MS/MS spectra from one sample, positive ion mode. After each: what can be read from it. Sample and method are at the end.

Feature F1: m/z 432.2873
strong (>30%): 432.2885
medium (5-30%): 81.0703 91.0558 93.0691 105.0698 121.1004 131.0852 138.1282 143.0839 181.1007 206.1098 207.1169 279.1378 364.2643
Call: Ion formula probably C29H38NO2+. It comes off at 9.7 min.
Fragment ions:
- 432.2885 C29H38NO2+ (precursor)
- 279.1378 C19H19O2+
- 181.1007 C14H13+
- 143.0839 C11H11+
- 131.0852 C10H11+
- 121.1004 C9H13+
- 105.0698 C8H9+
- 93.0691 C7H9+
- 81.0703 C6H9+

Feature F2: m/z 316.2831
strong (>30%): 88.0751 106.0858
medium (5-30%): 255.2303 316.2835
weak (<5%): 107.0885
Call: C18H38NO3+; most likely C18H37NO3 as [M+H]+. No structure assigned. It comes off at 9.8 min.
Candidates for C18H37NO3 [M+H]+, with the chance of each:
- N,N-bis(2-hydroxyethyl)tetradecanamide, CCCCCCCCCCCCCC(=O)N(CCO)CCO (0.30)
- other (0.70)
Fragment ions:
- 316.2835 C18H38NO3+ (precursor)
- 255.2303 C16H31O2+
- 106.0858 C4H12NO2+
- 88.0751 C4H10NO+

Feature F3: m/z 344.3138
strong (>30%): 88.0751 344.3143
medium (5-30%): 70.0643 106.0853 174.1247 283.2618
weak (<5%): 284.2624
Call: Tentatively N,N-bis(2-hydroxyethyl)hexadecanamide, CCCCCCCCCCCCCCCC(=O)N(CCO)CCO or a related isomer (C20H41NO3, [M+H]+). Class: Fatty Acyls. It comes off at 9.8 min.
Candidates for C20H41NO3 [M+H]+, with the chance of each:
- N,N-bis(2-hydroxyethyl)hexadecanamide, CCCCCCCCCCCCCCCC(=O)N(CCO)CCO (0.66)
- 2-(2-hydroxyethylamino)ethyl hexadecanoate, CCCCCCCCCCCCCCCC(=O)OCCNCCO (in silico) (0.04)
- other (0.30)
Fragment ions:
- 344.3143 C20H42NO3+ (precursor)
- 283.2618 C18H35O2+
- 106.0853 C4H12NO2+
- 88.0751 C4H10NO+
- 70.0643 C4H8N+

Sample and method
Source: Streptomyces sp. BRA-346
MS platform: ESI-qQTOF Impact II
Dose: 100 ug/ml
Extract: ethyl acetate crude extract
Medium: A1 medium
Treatment: ampicillin
Study: Streptomyces sp. BRA-346 ChemicalElicitation
